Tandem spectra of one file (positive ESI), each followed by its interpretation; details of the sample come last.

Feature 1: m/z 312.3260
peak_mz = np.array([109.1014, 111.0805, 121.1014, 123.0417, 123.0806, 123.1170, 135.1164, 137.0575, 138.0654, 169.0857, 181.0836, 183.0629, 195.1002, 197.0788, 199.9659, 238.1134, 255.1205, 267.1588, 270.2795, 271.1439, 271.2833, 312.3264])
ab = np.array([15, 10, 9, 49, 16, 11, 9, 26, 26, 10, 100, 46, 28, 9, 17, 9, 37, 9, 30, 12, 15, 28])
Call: Best ion formula, uncertain: C20H42NO+. The call may need more than this one scan. Some main peaks are unassigned, so the spectrum may be mixed. Eluted at 514 s.

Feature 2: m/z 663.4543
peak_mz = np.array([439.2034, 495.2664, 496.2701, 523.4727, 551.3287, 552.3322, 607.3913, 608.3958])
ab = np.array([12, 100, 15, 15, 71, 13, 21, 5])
annotation = ["C26H32O4P+", "C30H40O4P+", "", "", "C34H48O4P+", "", "C38H56O4P+ (loss of C4H8)", ""]
Call: [M+H]+ of C42H63O4P, probably Tris(2,4-di-tert-butylphenyl)phosphate, CC(C)(C)c1ccc(OP(=O)(Oc2ccc(C(C)(C)C)cc2C(C)(C)C)Oc2ccc(C(C)(C)C)cc2C(C)(C)C)c(C(C)(C)C)c1. Class: Organic phosphoric acids and derivatives. Eluted at 517 s.
Candidates for C42H63O4P [M+H]+, with the chance of each: Tris(2,4-di-tert-butylphenyl)phosphate, CC(C)(C)c1ccc(OP(=O)(Oc2ccc(C(C)(C)C)cc2C(C)(C)C)Oc2ccc(C(C)(C)C)cc2C(C)(C)C)c(C(C)(C)C)c1 82%; something else 18%

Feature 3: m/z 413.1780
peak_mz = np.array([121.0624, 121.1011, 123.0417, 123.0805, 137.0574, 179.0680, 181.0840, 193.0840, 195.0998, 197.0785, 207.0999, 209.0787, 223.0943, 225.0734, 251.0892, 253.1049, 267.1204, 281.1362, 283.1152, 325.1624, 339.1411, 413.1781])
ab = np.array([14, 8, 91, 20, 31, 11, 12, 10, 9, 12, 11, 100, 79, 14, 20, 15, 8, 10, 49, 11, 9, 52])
annotation = ["C6H10NaO+", "C9H13+", "C5H8NaO2+", "C8H11O+", "C6H10NaO2+", "C8H12NaO3+", "C8H14NaO3+", "C9H14NaO3+", "C9H16NaO3+", "C8H14NaO4+", "C10H16NaO3+", "C9H14NaO4+", "C10H16NaO4+", "C9H14NaO5+", "C11H16NaO5+", "C11H18NaO5+", "C12H20NaO5+", "C13H22NaO5+", "C12H20NaO6+", "C15H26NaO6+ (loss of C3H4O3)", "C15H24NaO7+ (loss of C3H6O2)", "C18H30NaO9+ (precursor)"]
Call: Likely formula C18H30O9 ([M+Na]+, ion C18H30NaO9+). Eluted at 512 s.

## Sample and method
Organism: Mycobacterium sp. YR708
Instrument: Q Exactive
Preparation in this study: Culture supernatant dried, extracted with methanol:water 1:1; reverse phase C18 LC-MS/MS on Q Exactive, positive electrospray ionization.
Extract: methanol-water (1:1)
Strain: Mycobacterium sp. YR708
Method: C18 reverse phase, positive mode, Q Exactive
Material: culture supernatant
Medium: R2A
Project: Populus trees 153 microbial isolates
Tags: Populus tree, Plant-microbiome
